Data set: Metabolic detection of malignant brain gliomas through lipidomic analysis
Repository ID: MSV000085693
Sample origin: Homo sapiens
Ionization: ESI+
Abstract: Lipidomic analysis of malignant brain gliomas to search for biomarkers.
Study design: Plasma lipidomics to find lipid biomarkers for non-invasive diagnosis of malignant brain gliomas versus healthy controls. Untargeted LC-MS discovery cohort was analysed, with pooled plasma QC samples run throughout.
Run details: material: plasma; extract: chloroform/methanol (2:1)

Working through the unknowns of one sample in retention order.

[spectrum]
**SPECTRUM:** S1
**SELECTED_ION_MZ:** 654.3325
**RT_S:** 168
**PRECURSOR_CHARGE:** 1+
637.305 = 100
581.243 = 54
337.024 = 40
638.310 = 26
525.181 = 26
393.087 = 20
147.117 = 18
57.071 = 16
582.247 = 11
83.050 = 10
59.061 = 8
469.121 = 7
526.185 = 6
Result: Tentative composition C33H54NO8P2+.
Structure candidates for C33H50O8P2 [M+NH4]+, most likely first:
  51% CC(C)(C)c1ccc(OP2(=O)OCC3(CO2)COP(=O)(Oc2ccc(C(C)(C)C)cc2C(C)(C)C)OC3)c(C(C)(C)C)c1
  49% something else
Peak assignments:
  637.305 C33H51O8P2+ (NH3 lost)
  581.243 C29H43O8P2+ (C4H11N lost)
  525.181 C25H35O8P2+
  469.121 C21H27O8P2+
  393.087 C15H23O8P2+
  337.024 C11H15O8P2+
  147.117 C11H15+
  83.050 C5H7O+
  57.071 C4H9+

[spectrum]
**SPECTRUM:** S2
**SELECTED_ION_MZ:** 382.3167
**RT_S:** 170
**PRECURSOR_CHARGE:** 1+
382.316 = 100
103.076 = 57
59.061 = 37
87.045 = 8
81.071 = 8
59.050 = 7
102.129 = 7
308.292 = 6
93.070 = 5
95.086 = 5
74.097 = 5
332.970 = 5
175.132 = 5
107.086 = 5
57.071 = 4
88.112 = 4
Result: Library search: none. Candidate ion formulas, none certain: C20H40N5O2+ 0.42. Low-mass fragments fit 107.086 C8H11+, 102.129 C6H16N+, 95.086 C7H11+, 93.070 C7H9+, 88.112 C5H14N+, 87.045 C4H7O2+, 81.071 C6H9+, 74.097 C4H12N+, 59.061 C2H7N2+, 59.050 C3H7O+, 57.071 C4H9+.

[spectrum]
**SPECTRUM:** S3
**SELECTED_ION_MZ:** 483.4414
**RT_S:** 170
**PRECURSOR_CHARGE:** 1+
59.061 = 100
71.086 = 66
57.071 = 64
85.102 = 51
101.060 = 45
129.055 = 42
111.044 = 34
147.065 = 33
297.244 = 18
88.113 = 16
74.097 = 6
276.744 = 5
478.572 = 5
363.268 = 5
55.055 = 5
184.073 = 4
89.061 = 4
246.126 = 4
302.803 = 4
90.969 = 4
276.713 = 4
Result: Ion C30H59O4+, likely [M+H]+ of C30H58O4; structure open. Likely class: Fatty Acyls. This scan alone may not settle the call.
Structure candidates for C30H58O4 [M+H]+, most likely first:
  19% bis(10-methylundecyl) hexanedioate, CC(C)CCCCCCCCCOC(=O)CCCCC(=O)OCCCCCCCCCC(C)C
  7% didodecyl hexanedioate, CCCCCCCCCCCCOC(=O)CCCCC(=O)OCCCCCCCCCCCC
  4% bis(2-ethyldecyl) hexanedioate, CCCCCCCCC(CC)COC(=O)CCCCC(=O)OCC(CC)CCCCCCCC
  4% bis(2-butyloctyl) hexanedioate, CCCCCCC(CCCC)COC(=O)CCCCC(=O)OCC(CCCC)CCCCCC
  66% something else
Peak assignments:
  297.244 C18H33O3+
  147.065 C6H11O4+
  129.055 C6H9O3+
  111.044 C6H7O2+
  101.060 C5H9O2+
  85.102 C6H13+
  71.086 C5H11+
  57.071 C4H9+
  55.055 C4H7+

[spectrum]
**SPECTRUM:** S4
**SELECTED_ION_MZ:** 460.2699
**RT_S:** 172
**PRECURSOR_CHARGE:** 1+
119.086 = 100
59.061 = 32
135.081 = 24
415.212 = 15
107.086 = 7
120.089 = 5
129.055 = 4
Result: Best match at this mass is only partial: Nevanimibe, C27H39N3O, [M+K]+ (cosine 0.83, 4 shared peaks). Candidate ion formulas, none certain: C27H34N5O2+ 0.14. Neutral losses: C2H7N to 415.212. Low-mass fragments fit 119.086 C9H11+, 107.086 C8H11+, 59.061 C2H7N2+.

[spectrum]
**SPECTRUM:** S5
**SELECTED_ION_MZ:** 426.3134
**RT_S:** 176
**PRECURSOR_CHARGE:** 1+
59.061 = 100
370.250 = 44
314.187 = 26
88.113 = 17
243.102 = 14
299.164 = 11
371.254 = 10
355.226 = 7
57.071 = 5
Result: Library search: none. No formula scored well. Neutral losses: C4H8 to 370.250. Low-mass fragments fit 88.113 C5H14N+, 59.061 C2H7N2+, 57.071 C4H9+.

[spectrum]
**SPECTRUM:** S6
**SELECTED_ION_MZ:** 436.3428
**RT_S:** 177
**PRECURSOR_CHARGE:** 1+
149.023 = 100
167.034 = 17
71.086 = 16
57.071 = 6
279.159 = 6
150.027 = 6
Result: Ion C26H46NO4+, likely [M+NH4]+ of C26H42O4; structure open. Likely class: Benzene and substituted derivatives.
Structure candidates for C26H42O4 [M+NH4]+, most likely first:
  11% Dinonyl phthalate, CCCCCCCCCOC(=O)c1ccccc1C(=O)OCCCCCCCCC
  5% Octyl decyl phthalate, CCCCCCCCCCOC(=O)c1ccccc1C(=O)OCCCCCCCC
  4% 1-O-heptyl 2-O-undecyl benzene-1,2-dicarboxylate, CCCCCCCCCCCOC(=O)c1ccccc1C(=O)OCCCCCCC
  3% bis(2-ethylheptyl) benzene-1,2-dicarboxylate, CCCCCC(CC)COC(=O)c1ccccc1C(=O)OCC(CC)CCCCC
  77% something else
Peak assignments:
  279.159 C16H23O4+
  167.034 C8H7O4+
  149.023 C8H5O3+
  71.086 C5H11+
  57.071 C4H9+

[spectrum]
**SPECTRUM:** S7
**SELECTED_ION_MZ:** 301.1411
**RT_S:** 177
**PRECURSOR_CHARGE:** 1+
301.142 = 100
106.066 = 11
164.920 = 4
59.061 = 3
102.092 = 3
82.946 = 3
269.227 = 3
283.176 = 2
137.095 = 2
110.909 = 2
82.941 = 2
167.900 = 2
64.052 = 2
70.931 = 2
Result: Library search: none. No formula scored well. Low-mass fragments fit 106.066 C7H8N+, 59.061 C2H7N2+.

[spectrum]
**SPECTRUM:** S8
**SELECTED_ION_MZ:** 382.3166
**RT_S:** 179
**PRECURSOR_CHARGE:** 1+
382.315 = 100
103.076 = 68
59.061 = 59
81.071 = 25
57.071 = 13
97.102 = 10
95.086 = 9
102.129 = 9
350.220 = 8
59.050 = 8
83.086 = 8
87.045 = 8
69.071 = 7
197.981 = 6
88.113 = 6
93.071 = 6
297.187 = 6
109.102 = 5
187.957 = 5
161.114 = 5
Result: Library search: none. Candidate ion formulas, none certain: C20H40N5O2+ 0.35. Low-mass fragments fit 109.102 C8H13+, 102.129 C6H16N+, 97.102 C7H13+, 95.086 C7H11+, 93.071 C7H9+, 88.113 C5H14N+, 87.045 C4H7O2+, 83.086 C6H11+, 81.071 C6H9+, 69.071 C5H9+, 59.061 C2H7N2+, 59.050 C3H7O+, 57.071 C4H9+.
